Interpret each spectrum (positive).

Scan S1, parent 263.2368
67.0547 = 33 <C5H7+ (C13H24O lost)>; 81.0701 = 57 <C6H9+ (C12H22O lost)>; 90.9767 = 29; 93.0700 = 21 <C7H9+ (C11H22O lost)>; 95.0855 = 73 <C7H11+ (C11H20O lost)>; 107.0855 = 22 <C8H11+ (C10H20O lost)>; 109.1012 = 37 <C8H13+ (C10H18O lost)>; 119.0855 = 27 <C9H11+ (C9H20O lost)>
121.1011 = 30 <C9H13+ (C9H18O lost)>; 123.1170 = 25 <C9H15+ (C9H16O lost)>; 133.1013 = 24 <C10H13+ (C8H18O lost)>; 147.1168 = 19 <C11H15+ (C7H16O lost)>; 163.1481 = 23 <C12H19+ (C6H12O lost)>; 189.1634 = 11 <C14H21+ (C4H10O lost)>; 199.0641 = 32; 217.0748 = 20
245.2266 = 41 <C18H29+ (H2O lost)>; 263.2370 = 100 <C18H31O+ precursor>
The ion is C18H31O+. Estimated probability 1.00. Elutes at 6.8 min.

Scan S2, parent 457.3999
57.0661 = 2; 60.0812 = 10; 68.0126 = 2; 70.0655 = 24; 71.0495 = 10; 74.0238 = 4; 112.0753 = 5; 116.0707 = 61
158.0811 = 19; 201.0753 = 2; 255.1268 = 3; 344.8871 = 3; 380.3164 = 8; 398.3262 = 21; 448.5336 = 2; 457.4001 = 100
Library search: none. Tentative formulas, best first: C26H53N2O4+, score 0.77. Top candidate: [M+H]+ of C26H52N2O4. Under C26H53N2O4+: peaks explained: 398.3262 C23H44NO4+, 380.3164 C23H42NO3+, 158.0811 C7H12NO3+, 116.0707 C5H10NO2+, 112.0753 C6H10NO+, 74.0238 C2H4NO2+, 71.0495 C4H7O+, 70.0655 C4H8N+, 60.0812 C3H10N+. Mass differences fit C3H9N to 398.3262. Elutes at 6.7 min.

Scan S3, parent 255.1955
55.0548 = 41 <C4H7+>; 57.0340 = 35 <C3H5O+ (C12H22O2 lost)>; 57.0704 = 16 <C4H9+ (C11H18O3 lost)>; 67.0547 = 21 <C5H7+ (C10H20O3 lost)>; 69.0702 = 45 <C5H9+ (C10H18O3 lost)>; 79.0545 = 14 <C6H7+ (C9H20O3 lost)>; 81.0701 = 55 <C6H9+ (C9H18O3 lost)>; 83.0857 = 60 <C6H11+ (C9H16O3 lost)>
93.0700 = 25 <C7H9+ (C8H18O3 lost)>; 95.0856 = 49 <C7H11+ (C8H16O3 lost)>; 97.0649 = 16 <C6H9O+ (C9H18O2 lost)>; 97.1012 = 47 <C7H13+ (C8H14O3 lost)>; 107.0856 = 37 <C8H11+ (C7H16O3 lost)>; 109.1009 = 13 <C8H13+ (C7H14O3 lost)>; 111.0806 = 15 <C7H11O+ (C8H16O2 lost)>; 121.1013 = 41 <C9H13+ (C6H14O3 lost)>
163.1482 = 25 <C12H19+ (C3H8O3 lost)>; 255.1955 = 100 <C15H27O3+ precursor>
A weak lead: MG 12:1, C15H28O4, [M+H-H2O]+. Estimated probability 0.55. Elutes at 6.6 min.

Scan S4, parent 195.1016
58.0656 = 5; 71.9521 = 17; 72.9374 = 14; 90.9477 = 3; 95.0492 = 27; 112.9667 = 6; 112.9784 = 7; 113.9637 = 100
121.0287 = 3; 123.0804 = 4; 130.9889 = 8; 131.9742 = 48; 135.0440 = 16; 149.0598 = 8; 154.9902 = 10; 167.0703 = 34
C11H15O3+; most likely C11H14O3 as [M+H]+. No structure assigned. Much of the strong signal is not assigned to this ion. Elutes at 6.6 min.

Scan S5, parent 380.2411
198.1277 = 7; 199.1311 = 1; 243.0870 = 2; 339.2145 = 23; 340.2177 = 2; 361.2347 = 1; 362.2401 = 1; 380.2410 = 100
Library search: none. Tentative formulas, best first: C25H34NS+, score 0.11. Elutes at 6.7 min.

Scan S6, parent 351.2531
57.0340 = 82 <C3H5O+>; 67.0546 = 67 <C5H7+>; 79.0545 = 48 <C6H7+>; 81.0701 = 86 <C6H9+>; 93.0701 = 85 <C7H9+>; 95.0856 = 100 <C7H11+>; 97.0650 = 42 <C6H9O+>; 105.0698 = 40 <C8H9+>
107.0856 = 73 <C8H11+>; 109.1014 = 42 <C8H13+>; 119.0857 = 36 <C9H11+>; 121.1013 = 58 <C9H13+>; 135.1169 = 46 <C10H15+>; 147.1168 = 49 <C11H15+>; 291.1631 = 36; 309.1733 = 68
310.1768 = 41; 351.2536 = 80 <C21H35O4+ precursor>
C21H35O4+; most likely C21H34O4 as [M+H]+. No structure assigned. Estimated probability 0.88. Elutes at 6.9 min.

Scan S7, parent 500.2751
81.0704 = 6 <C6H9+>; 90.9767 = 4; 95.0856 = 3; 107.0853 = 2; 120.9662 = 23; 121.1019 = 3; 145.9981 = 4; 164.0085 = 3
176.9923 = 7 <C3H7NaO5P+>; 195.0036 = 16 <C3H9NaO6P+>; 337.2733 = 19 <C21H37O3+ (C2H7NNaO4P lost)>; 338.2809 = 3; 359.2574 = 2; 377.2676 = 4; 439.2225 = 29 <C21H37NaO6P+ (C2H7NO lost)>; 457.2325 = 100 <C21H39NaO7P+ (C2H5N lost)>
458.2379 = 8; 500.2733 = 23 <C23H44NNaO7P+ precursor>
A weak lead: LPE 18:2, C23H44NO7P, [M+Na]+. Estimated probability 0.53. Elutes at 6.8 min.

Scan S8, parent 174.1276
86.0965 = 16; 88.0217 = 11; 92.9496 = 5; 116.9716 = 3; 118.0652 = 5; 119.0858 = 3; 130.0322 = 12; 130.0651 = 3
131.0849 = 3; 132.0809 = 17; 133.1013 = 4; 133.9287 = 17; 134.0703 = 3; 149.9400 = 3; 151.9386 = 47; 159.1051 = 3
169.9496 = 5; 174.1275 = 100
Best ion formula, uncertain: C12H16N+. Elutes at 6.6 min.

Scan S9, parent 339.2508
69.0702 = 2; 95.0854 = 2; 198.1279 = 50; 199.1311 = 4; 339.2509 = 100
Best ion formula, uncertain: C18H36NaO4+. This scan alone may not settle the call. Elutes at 6.9 min.

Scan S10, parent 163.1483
67.0546 = 8 <C5H7+ (C7H12 lost)>; 69.0702 = 7 <C5H9+ (C7H10 lost)>; 79.0545 = 17 <C6H7+ (C6H12 lost)>; 81.0701 = 35 <C6H9+ (C6H10 lost)>; 82.0140 = 11; 83.0857 = 7 <C6H11+ (C6H8 lost)>; 93.0700 = 26 <C7H9+ (C5H10 lost)>; 94.0651 = 8
95.0856 = 30 <C7H11+ (C5H8 lost)>; 100.0244 = 60; 107.0856 = 42 <C8H11+ (C4H8 lost)>; 113.9638 = 4; 118.0350 = 20; 121.1012 = 55 <C9H13+ (C3H6 lost)>; 122.0714 = 3; 123.0406 = 8
135.1171 = 8 <C10H15+ (C2H4 lost)>; 163.1482 = 100 <C12H19+ precursor>
The ion is C12H19+. Estimated probability 0.98. Elutes at 6.6 min.

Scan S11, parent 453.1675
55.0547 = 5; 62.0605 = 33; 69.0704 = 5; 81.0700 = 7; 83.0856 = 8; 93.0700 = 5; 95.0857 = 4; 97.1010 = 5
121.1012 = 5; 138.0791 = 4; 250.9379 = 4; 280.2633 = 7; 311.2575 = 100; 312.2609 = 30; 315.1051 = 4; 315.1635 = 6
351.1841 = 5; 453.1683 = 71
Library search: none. Formula: undetermined. Small ions: 121.1012 C9H13+, 83.0856 C6H11+, 81.0700 C6H9+, 62.0605 C2H8NO+. Elutes at 6.6 min.

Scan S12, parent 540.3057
70.0655 = 11 <C4H8N+>; 86.0966 = 16 <C5H12N+>; 104.1070 = 100 <C5H14NO+>; 146.9816 = 17 <C2H5NaO4P+>; 183.1494 = 6; 309.2162 = 3; 481.2323 = 30 <C23H39NaO7P+ (C3H9N lost)>; 482.2362 = 4
540.3074 = 3 <C26H48NNaO7P+ precursor>
C26H48NNaO7P+; most likely C26H48NO7P as [M+Na]+. No structure assigned. Estimated probability 0.98. Elutes at 6.6 min.

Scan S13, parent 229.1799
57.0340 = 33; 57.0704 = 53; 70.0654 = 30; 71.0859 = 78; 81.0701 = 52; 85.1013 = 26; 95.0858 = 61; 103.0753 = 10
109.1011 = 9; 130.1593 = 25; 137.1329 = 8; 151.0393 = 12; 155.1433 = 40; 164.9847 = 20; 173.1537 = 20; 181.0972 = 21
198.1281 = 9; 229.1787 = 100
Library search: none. Formula: undetermined. Small ions: 173.1537 C10H21O2+, 155.1433 C10H19O+, 137.1329 C10H17+, 109.1011 C8H13+, 103.0753 C5H11O2+, 95.0858 C7H11+, 85.1013 C6H13+, 81.0701 C6H9+, 71.0859 C5H11+, 57.0704 C4H9+, 57.0340 C3H5O+. Elutes at 6.8 min.

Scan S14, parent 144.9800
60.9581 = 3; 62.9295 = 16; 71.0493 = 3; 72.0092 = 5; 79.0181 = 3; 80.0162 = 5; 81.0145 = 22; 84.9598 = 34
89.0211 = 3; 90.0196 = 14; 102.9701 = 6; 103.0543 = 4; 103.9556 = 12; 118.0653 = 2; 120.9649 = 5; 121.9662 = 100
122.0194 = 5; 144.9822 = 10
Likely inorganic or metal-containing ion. This scan alone may not settle the call. Estimated probability 0.78. Elutes at 6.8 min.

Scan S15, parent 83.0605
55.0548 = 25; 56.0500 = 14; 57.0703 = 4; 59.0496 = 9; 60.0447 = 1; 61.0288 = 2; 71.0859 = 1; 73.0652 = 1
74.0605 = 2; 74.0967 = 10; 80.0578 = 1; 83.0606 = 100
C4H7N2+; most likely C4H6N2 as [M+H]+. No structure assigned. Elutes at 6.7 min.

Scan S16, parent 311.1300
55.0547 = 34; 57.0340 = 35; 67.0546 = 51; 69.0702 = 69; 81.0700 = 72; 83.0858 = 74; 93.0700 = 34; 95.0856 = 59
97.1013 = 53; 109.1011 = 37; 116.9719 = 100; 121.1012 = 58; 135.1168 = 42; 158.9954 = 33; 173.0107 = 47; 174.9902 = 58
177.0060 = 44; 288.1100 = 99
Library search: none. Formula: undetermined. Small ions: 135.1168 C10H15+, 121.1012 C9H13+, 109.1011 C8H13+, 97.1013 C7H13+, 95.0856 C7H11+, 93.0700 C7H9+, 83.0858 C6H11+, 81.0700 C6H9+, 69.0702 C5H9+, 67.0546 C5H7+, 57.0340 C3H5O+, 55.0547 C4H7+. Elutes at 6.8 min.

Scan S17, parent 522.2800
60.0812 = 7 <C3H10N+>; 67.0546 = 5 <C5H7+>; 81.0701 = 7 <C6H9+>; 86.0966 = 21 <C5H12N+>; 87.0998 = 5; 88.0394 = 22 <C3H6NO2+>; 95.0856 = 7 <C7H11+>; 98.9842 = 4 <H4O4P+>
104.1071 = 90 <C5H14NO+>; 105.1104 = 21; 106.0500 = 14 <C3H8NO3+>; 124.9999 = 8 <C2H6O4P+>; 155.0105 = 7 <C3H8O5P+>; 184.0735 = 100 <C5H15NO4P+>; 185.0771 = 26; 186.0779 = 5
263.2368 = 5 <C18H31O+>; 337.2737 = 23 <C21H37O3+ (C3H8NO6P lost)>
A weak lead: LPS 18:2, C24H44NO9P, [M+H]+. Estimated probability 0.53. Elutes at 6.8 min.

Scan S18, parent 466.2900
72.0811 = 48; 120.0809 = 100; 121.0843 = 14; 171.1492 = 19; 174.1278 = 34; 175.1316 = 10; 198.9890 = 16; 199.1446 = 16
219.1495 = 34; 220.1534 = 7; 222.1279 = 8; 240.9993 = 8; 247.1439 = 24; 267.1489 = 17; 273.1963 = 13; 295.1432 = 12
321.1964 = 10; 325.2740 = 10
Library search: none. Formula: undetermined. Small ions: 174.1278 C12H16N+, 171.1492 C9H19N2O+, 120.0809 C8H10N+, 72.0811 C4H10N+. Commonly read as 120.0809 (phenylalanine immonium), though other structures fit. Elutes at 6.8 min.

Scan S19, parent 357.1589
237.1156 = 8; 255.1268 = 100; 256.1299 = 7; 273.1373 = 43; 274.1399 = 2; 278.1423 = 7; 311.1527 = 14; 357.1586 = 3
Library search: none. Tentative formulas, best first: C15H25N4O4S+, score 0.43. Mass differences fit CH2O2 to 311.1527. Elutes at 6.7 min.

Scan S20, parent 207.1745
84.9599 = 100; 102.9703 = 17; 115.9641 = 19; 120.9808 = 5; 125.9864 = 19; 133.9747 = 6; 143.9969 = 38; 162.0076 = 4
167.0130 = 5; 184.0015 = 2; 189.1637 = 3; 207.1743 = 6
Best ion formula, uncertain: C14H23O+. This scan alone may not settle the call. Much of the strong signal is not assigned to this ion. Elutes at 6.7 min.

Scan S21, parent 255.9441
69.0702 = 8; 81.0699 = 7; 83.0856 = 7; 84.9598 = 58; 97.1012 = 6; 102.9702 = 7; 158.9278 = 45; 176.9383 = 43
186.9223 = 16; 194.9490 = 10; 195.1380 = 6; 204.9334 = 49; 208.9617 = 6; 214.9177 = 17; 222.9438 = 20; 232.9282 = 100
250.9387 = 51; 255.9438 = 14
Likely inorganic or metal-containing ion. Estimated probability 0.80. Elutes at 6.8 min.

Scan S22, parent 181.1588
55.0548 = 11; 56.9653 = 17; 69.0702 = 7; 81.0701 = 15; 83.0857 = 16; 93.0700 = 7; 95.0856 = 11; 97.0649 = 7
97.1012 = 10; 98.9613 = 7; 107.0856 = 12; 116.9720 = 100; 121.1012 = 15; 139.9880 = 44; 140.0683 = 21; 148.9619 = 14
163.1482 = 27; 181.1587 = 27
The ion is C12H21O+. Much of the strong signal is not assigned to this ion. Elutes at 6.6 min.

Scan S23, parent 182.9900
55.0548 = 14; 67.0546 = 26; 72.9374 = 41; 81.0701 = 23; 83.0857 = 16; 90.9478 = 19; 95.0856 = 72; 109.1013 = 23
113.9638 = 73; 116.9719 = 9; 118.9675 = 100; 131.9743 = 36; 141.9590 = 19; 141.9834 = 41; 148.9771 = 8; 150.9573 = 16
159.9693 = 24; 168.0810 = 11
Likely inorganic or metal-containing ion. Estimated probability 0.80. Elutes at 6.7 min.

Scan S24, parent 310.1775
55.0547 = 8 <C4H7+>; 57.0340 = 7 <C3H5O+>; 57.0703 = 7 <C4H9+>; 67.0545 = 9 <C5H7+>; 69.0702 = 14 <C5H9+>; 81.0701 = 13 <C6H9+>; 83.0858 = 16 <C6H11+>; 93.0699 = 8 <C7H9+>
95.0853 = 12 <C7H11+>; 97.1012 = 8 <C7H13+>; 107.0856 = 7 <C8H11+>; 116.9719 = 11; 121.1013 = 13 <C9H13+ (C9H12NNaO2 lost)>; 135.1167 = 8 <C10H15+ (C8H10NNaO2 lost)>; 173.0110 = 7; 263.0938 = 7
288.1105 = 13; 310.1773 = 100 <C18H25NNaO2+ precursor>
Best ion formula, uncertain: C18H25NNaO2+. Another ion of the same compound would help confirm this. Estimated probability 0.77. Elutes at 6.8 min.

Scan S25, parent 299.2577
55.0549 = 27 <C4H7+>; 57.0704 = 75 <C4H9+>; 67.0546 = 47 <C5H7+>; 69.0703 = 63 <C5H9+>; 71.0858 = 79 <C5H11+>; 81.0701 = 100 <C6H9+>; 83.0857 = 76 <C6H11+>; 95.0856 = 99 <C7H11+>
97.1012 = 64 <C7H13+>; 107.0856 = 22 <C8H11+ (C10H24O3 lost)>; 109.1013 = 66 <C8H13+ (C10H22O3 lost)>; 111.1168 = 28 <C8H15+ (C10H20O3 lost)>; 123.1168 = 41 <C9H15+ (C9H20O3 lost)>; 133.1016 = 25 <C10H13+ (C8H22O3 lost)>; 141.1275 = 46 <C9H17O+ (C9H18O2 lost)>; 147.1171 = 22 <C11H15+ (C7H20O3 lost)>
155.1432 = 27 <C10H19O+ (C8H16O2 lost)>; 245.2267 = 24 <C18H29+ (3 H2O lost)>
C18H35O3+; most likely C18H34O3 as [M+H]+. No structure assigned. Estimated probability 0.84. Elutes at 6.9 min.
Structure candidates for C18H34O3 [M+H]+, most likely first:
  9-Oxooctadecanoic acid, CCCCCCCCCC(=O)CCCCCCCC(=O)O: 30%
  10-Oxooctadecanoic acid, CCCCCCCCC(=O)CCCCCCCCC(=O)O: 5%
  FA 18:1+1O, CCCCCCCCC1OC1CCCCCCCC(=O)O: 4%
  other: 61%

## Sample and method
Species: Escherichia coli
Mass spectrometer: Q Exactive
Preparation in this study: Cultures extracted with solvent; analysed by C18 reversed-phase UHPLC on a Thermo Q Exactive in positive mode.
Method: C18 RP-UHPLC positive, Q Exactive
Title: cheese cultures - Jan 2018
Tags: cheese, bacteria, fungi, untargeted
MassIVE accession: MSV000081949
